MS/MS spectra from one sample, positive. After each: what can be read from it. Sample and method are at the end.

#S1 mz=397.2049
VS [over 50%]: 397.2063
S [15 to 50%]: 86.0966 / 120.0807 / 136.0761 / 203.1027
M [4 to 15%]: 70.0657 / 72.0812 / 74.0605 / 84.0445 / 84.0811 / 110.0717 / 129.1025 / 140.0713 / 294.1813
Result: Ion formula probably C16H30N4NaO6+. A better scan would help confirm this. Retention 1.2 min.
Peak formulas, by exact mass: 70.0657 C4H8N+; 72.0812 C4H10N+; 74.0605 C3H8NO+; 84.0445 C4H6NO+; 84.0811 C5H10N+; 86.0966 C5H12N+; 110.0717 C5H8N3+; 120.0807 C8H10N+; 129.1025 C6H13N2O+; 136.0761 C8H10NO+; 140.0713 C7H10NO2+; 203.1027 C8H15N2O4+ (loss of C8H15N2NaO2); 294.1813 C15H24N3O3+ (loss of CH6NNaO3); 397.2063 C16H30N4NaO6+ precursor

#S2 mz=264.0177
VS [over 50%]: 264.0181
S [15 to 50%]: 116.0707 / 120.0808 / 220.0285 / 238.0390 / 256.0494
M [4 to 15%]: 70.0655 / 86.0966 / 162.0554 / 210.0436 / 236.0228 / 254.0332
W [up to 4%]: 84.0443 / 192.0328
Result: Mass differences fit CO to 236.0228, CO2 to 220.0285. Small ions: 84.0443 C4H6NO+, 70.0655 C4H8N+. Often a marker: 70.0655 (proline immonium); isomers are possible. Formula: undetermined. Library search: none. Retention 1.2 min.

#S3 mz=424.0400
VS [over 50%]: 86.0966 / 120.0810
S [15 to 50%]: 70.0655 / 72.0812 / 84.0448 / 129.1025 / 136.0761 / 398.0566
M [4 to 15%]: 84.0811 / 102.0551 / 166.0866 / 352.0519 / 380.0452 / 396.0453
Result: Mass differences fit CO to 396.0453. Small ions: 136.0761 C8H10NO+, 129.1025 C6H13N2O+, 120.0810 C8H10N+, 102.0551 C4H8NO2+, 86.0966 C5H12N+, 84.0811 C5H10N+, 84.0448 C4H6NO+, 72.0812 C4H10N+, 70.0655 C4H8N+. Often a marker: 136.0761 (tyrosine immonium), 120.0810 (phenylalanine immonium), 86.0966 (leucine or isoleucine immonium); isomers are possible. Ranked ion formulas (unconfirmed): C19H15BrN5O2+ (75% of fragment height). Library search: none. Retention 1.2 min.

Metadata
Organism: Mus musculus
MS platform: Q Exactive
Preparation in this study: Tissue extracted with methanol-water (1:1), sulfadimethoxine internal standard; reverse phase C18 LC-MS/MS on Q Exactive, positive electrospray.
Material: colon
Extract: methanol-water (1:1)
Method: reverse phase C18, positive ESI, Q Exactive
Data set: ABX 3D Mouse Plates 1-16
Tags: 3DMouse
